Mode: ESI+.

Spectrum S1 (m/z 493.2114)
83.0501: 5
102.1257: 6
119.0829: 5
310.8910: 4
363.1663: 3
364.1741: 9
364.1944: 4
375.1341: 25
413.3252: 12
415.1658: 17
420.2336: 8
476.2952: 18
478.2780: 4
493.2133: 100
Losses from the precursor: C6H6 to 415.1658. By mass alone: 83.0501 C5H7O+. tR 1.2 min.

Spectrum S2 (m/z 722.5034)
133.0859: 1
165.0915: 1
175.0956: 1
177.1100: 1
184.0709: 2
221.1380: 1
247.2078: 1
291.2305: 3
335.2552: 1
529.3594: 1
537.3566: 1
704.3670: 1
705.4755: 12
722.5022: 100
Ion formula probably C37H72NO12+. The call may need more than this one scan. tR 1.3 min.
Possible structures for C37H68O12 [M+NH4]+ (probability): CCCCCCCCCc1ccc(OCCOCCOCCOCCOCCOCCOCCOCCOCCOCCOCCO)cc1, p=12%; other, p=88%
Annotated peaks: 133.0859 C6H13O3+; 165.0915 C10H13O2+; 175.0956 C8H15O4+; 221.1380 C10H21O5+; 291.2305 C19H31O2+; 529.3594 C25H53O11+; 705.4755 C37H69O12+ (loss of NH3); 722.5022 C37H72NO12+ precursor

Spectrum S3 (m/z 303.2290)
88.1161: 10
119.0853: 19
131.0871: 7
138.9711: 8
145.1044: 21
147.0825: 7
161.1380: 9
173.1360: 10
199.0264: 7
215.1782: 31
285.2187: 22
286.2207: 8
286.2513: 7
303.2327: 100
Losses from the precursor: H2O to 285.2187. tR 1.3 min.

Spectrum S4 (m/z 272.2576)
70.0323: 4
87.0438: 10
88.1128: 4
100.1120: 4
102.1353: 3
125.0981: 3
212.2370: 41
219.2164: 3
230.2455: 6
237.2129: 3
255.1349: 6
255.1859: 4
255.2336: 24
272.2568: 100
Likely formula C16H33NO2 ([M+H]+, ion C16H34NO2+). tR 1.3 min.
Annotated peaks: 87.0438 C4H7O2+; 88.1128 C5H14N+; 100.1120 C6H14N+; 212.2370 C14H30N+ (loss of C2H4O2); 255.2336 C16H31O2+ (loss of NH3); 272.2568 C16H34NO2+ precursor

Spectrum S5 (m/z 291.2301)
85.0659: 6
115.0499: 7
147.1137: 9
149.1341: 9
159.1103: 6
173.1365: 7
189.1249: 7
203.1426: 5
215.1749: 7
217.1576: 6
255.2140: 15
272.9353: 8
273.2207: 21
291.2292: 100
Losses from the precursor: H2O to 273.2207. By mass alone: 85.0659 C5H9O+. tR 1.3 min.

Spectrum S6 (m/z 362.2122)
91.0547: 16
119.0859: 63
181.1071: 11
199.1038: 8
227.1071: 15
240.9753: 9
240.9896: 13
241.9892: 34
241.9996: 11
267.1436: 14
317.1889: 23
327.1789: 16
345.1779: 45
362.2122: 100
By mass alone: 119.0859 C9H11+, 91.0547 C7H7+. Commonly read as 91.0547 (benzyl or tropylium), though other structures fit. tR 1.3 min.

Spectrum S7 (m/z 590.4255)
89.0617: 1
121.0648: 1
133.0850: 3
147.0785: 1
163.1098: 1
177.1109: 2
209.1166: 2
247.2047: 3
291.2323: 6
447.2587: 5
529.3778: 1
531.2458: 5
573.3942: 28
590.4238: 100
Ion formula probably C31H60NO9+. This scan alone may not settle the call. tR 1.4 min.

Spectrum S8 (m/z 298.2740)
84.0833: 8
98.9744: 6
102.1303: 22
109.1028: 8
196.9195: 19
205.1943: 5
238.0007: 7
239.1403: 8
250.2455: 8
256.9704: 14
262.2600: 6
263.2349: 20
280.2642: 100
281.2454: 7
Losses from the precursor: H2O to 280.2642. Ranked ion formulas (unconfirmed): C18H36NO2+ (26% of fragment height). The first would be C18H35NO2 as [M+H]+. Assuming C18H36NO2+: fragments: 280.2642 C18H34NO+, 205.1943 C15H25+. tR 1.4 min.

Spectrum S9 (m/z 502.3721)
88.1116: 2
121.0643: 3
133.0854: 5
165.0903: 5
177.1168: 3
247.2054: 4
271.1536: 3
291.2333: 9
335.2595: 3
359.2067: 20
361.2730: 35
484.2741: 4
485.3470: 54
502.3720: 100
Tentatively CCCCCCCCCc1ccc(OCCOCCOCCOCCOCCOCCO)cc1 or a related isomer (C27H48O7, [M+NH4]+). tR 1.4 min.
Possible structures for C27H48O7 [M+NH4]+ (probability): CCCCCCCCCc1ccc(OCCOCCOCCOCCOCCOCCO)cc1, p=37%; CCCCCCC(C)(C)c1ccc(OCCOCCOCCOCCOCCOCCO)cc1, p=5%; CCC(C)CCC(CC)c1ccc(OCCOCCOCCOCCOCCOCCO)cc1, p=4%; CCCCCC(C)(CC)c1ccc(OCCOCCOCCOCCOCCOCCO)cc1, p=3%; other, p=51%
Annotated peaks: 121.0643 C8H9O+; 165.0903 C10H13O2+; 247.2054 C17H27O+; 271.1536 C14H23O5+; 359.2067 C18H31O7+; 485.3470 C27H49O7+ (loss of NH3); 502.3720 C27H52NO7+ precursor

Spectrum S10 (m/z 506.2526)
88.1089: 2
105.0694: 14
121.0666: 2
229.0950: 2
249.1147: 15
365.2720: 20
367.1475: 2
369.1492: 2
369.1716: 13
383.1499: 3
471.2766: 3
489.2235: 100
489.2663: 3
Ion formula probably C30H36NO6+. tR 1.4 min.

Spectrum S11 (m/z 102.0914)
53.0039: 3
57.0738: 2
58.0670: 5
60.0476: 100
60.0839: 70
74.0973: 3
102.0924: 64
Ion formula probably C5H12NO+. tR 1.4 min.

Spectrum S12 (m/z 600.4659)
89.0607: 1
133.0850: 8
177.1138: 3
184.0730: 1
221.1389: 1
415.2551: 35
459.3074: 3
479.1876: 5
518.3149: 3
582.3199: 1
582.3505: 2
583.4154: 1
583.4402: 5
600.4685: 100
Tentatively Polidocanol, CCCCCCCCCCCCOCCOCCOCCOCCOCCOCCOCCOCCOCCO or a related isomer (C30H62O10, [M+NH4]+). tR 1.4 min.
Possible structures for C30H62O10 [M+NH4]+ (probability): Polidocanol, CCCCCCCCCCCCOCCOCCOCCOCCOCCOCCOCCOCCOCCO, p=62%; CCCCCCCCCCC(C)OCCOCCOCCOCCOCCOCCOCCOCCOCCO (in silico), p=3%; other, p=35%
Annotated peaks: 89.0607 C4H9O2+; 133.0850 C6H13O3+; 415.2551 C18H39O10+; 583.4402 C30H63O10+ (loss of NH3); 600.4685 C30H66NO10+ precursor

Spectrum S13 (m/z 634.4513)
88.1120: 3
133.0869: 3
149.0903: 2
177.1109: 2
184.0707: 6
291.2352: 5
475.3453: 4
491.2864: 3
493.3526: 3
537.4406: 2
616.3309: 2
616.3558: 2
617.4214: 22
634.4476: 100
Ion formula probably C33H64NO10+. tR 1.4 min.

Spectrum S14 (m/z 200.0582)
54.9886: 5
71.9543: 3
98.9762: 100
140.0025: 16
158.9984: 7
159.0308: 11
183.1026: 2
Likely calcium adduct ion: CaC7H14NO3+. tR 1.5 min.

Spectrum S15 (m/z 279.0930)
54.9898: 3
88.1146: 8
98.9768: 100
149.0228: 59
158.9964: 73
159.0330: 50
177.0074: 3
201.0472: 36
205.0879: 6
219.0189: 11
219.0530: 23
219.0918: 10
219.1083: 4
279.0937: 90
Ion formula C18H16OP+; adduct and structure open. Much of the strong signal is not assigned to this ion. tR 1.5 min.

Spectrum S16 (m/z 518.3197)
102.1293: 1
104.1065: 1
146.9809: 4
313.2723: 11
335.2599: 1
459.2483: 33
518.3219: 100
A weak lead: LPC 16:0, C24H50NO7P, [M+Na]+. tR 1.5 min.
Annotated peaks: 146.9809 C2H5NaO4P+; 313.2723 C19H37O3+; 459.2483 C21H41NaO7P+ (loss of C3H9N); 518.3219 C24H50NNaO7P+ precursor

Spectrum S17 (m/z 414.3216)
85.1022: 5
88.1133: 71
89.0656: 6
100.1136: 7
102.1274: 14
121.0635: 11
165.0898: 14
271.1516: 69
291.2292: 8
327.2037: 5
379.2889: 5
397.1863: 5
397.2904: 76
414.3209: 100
Ion formula probably C23H44NO5+. This scan alone may not settle the call. tR 1.5 min.

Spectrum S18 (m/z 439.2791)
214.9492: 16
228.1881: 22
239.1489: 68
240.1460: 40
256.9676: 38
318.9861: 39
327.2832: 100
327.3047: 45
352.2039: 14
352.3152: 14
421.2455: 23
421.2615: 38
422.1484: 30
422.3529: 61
Ion formula probably C21H44O7P+. This scan alone may not settle the call. tR 1.5 min.

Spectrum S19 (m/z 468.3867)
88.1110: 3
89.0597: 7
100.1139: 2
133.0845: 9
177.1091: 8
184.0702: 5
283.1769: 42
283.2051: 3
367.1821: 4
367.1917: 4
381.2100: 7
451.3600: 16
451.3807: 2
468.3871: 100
Ion formula probably C24H54NO7+. The call may need more than this one scan. tR 1.5 min.
Annotated peaks: 283.1769 C12H27O7+; 451.3600 C24H51O7+ (loss of NH3); 468.3871 C24H54NO7+ precursor

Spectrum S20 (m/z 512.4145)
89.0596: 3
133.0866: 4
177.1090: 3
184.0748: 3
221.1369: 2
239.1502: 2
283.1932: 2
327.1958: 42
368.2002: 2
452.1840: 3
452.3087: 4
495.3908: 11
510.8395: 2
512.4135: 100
Ion formula probably C26H58NO8+. This scan alone may not settle the call. tR 1.5 min.

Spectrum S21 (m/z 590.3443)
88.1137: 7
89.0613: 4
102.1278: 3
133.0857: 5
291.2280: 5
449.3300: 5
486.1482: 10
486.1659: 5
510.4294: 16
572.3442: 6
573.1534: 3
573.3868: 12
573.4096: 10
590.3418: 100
Losses from the precursor: C2H8NO4P to 449.3300. By mass alone: 102.1278 C6H16N+. tR 1.5 min.

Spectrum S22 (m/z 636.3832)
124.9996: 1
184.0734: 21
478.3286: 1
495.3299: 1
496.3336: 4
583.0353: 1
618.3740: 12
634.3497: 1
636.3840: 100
Ion formula probably C31H59NO10P+. tR 1.5 min.
Annotated peaks: 184.0734 C5H15NO4P+; 478.3286 C24H49NO6P+; 495.3299 C28H47O7+; 496.3336 C28H49O5P+•; 618.3740 C31H57NO9P+ (loss of H2O); 636.3840 C31H59NO10P+ precursor

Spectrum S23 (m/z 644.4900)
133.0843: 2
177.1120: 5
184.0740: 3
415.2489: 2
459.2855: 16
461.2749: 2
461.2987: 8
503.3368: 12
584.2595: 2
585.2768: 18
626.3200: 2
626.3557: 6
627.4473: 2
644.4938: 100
Ion formula probably C32H70NO11+. This scan alone may not settle the call. tR 1.5 min.

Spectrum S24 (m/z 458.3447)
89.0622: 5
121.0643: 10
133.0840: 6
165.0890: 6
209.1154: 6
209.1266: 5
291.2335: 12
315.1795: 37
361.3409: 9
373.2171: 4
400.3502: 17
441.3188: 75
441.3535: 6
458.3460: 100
Losses from the precursor: NH3 to 441.3188. tR 1.6 min.

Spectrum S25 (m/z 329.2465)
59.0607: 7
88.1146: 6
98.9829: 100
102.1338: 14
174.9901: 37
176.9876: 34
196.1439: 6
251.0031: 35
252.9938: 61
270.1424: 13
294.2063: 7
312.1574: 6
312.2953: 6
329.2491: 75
By mass alone: 59.0607 C2H7N2+. tR 1.6 min.

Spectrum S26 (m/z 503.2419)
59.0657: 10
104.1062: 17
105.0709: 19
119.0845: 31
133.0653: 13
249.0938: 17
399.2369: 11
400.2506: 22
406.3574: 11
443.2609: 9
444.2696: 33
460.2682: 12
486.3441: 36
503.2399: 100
By mass alone: 105.0709 C8H9+, 104.1062 C5H14NO+. Commonly read as 104.1062 (choline), though other structures fit. tR 1.6 min.

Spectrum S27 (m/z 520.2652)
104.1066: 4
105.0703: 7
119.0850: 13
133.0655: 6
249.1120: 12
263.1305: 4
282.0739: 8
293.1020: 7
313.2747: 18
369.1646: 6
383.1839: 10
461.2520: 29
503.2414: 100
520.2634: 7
Losses from the precursor: NH3 to 503.2414. Ranked ion formulas (unconfirmed): C29H37F3NO4+ (100% of fragment height); C26H38N3O8+ (94% of fragment height); C29H39NNaO6+ (93% of fragment height). Assuming C29H37F3NO4+: peaks explained: 503.2414 C29H34F3O4+, 461.2520 C27H35F2O4+, 249.1120 C14H17O4+, 119.0850 C9H11+. tR 1.6 min.

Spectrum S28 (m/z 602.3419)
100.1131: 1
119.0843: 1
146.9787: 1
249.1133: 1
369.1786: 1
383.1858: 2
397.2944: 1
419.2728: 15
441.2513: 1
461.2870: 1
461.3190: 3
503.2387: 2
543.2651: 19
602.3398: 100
Ion formula C28H54NNaO9P+; adduct and structure open. tR 1.6 min.

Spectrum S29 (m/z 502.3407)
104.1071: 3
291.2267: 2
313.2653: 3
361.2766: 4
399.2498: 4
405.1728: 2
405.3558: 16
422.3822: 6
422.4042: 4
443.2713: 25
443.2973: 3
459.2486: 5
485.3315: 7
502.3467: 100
Losses from the precursor: C3H9N to 443.2713. By mass alone: 104.1071 C5H14NO+. tR 1.6 min.

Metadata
Organism or sample type: Mus musculus
This injection: enos background: +/+; material: retina; genotype: db/db; health: diabetic
Study: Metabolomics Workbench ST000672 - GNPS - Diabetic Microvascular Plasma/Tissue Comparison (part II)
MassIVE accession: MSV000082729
